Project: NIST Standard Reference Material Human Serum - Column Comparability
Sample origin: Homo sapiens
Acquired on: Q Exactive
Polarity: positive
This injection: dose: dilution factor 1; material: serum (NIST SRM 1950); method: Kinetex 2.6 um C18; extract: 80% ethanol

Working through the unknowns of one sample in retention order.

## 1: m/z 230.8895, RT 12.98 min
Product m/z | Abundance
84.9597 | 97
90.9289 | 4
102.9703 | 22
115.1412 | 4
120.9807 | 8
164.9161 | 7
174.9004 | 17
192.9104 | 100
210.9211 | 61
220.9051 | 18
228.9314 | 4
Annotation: Likely inorganic or metal-containing ion.

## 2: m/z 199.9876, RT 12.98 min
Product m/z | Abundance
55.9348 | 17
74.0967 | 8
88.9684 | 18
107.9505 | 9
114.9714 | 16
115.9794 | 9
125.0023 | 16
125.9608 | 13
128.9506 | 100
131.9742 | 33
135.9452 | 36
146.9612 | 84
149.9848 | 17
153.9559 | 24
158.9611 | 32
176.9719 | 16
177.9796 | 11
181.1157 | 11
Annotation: Likely inorganic or metal-containing ion.

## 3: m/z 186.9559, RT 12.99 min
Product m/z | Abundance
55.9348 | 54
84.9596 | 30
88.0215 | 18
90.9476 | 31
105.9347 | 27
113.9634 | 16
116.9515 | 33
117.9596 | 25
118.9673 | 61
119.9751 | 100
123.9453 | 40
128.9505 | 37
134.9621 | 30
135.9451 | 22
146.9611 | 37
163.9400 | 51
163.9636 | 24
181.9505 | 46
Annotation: Likely inorganic or metal-containing ion.

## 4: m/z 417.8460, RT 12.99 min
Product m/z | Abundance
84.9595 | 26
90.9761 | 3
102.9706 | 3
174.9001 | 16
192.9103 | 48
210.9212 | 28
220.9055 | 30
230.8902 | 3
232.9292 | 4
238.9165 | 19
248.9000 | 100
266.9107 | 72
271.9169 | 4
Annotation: Likely inorganic or metal-containing ion.

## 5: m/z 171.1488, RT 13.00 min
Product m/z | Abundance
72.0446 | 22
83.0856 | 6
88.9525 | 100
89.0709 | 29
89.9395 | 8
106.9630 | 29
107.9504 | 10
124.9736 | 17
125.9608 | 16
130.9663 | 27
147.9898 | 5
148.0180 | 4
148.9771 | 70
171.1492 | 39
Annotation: Tentative composition C9H19N2O+. A better scan would help confirm this. Much of the strong signal is not assigned to this ion.

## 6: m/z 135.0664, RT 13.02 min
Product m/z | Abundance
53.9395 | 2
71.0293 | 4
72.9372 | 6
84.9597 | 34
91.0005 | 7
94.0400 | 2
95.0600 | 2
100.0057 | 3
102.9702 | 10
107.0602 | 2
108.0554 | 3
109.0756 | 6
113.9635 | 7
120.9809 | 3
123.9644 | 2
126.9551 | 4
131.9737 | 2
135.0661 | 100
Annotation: Tentative composition C6H7N4+. The call may need more than this one scan.

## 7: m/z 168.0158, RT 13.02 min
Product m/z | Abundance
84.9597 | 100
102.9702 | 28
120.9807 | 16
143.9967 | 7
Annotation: Likely inorganic or metal-containing ion.

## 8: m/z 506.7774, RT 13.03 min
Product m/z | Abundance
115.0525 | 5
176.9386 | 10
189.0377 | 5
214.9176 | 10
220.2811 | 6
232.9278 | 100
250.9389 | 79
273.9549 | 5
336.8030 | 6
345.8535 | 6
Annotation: Likely inorganic or metal-containing ion.
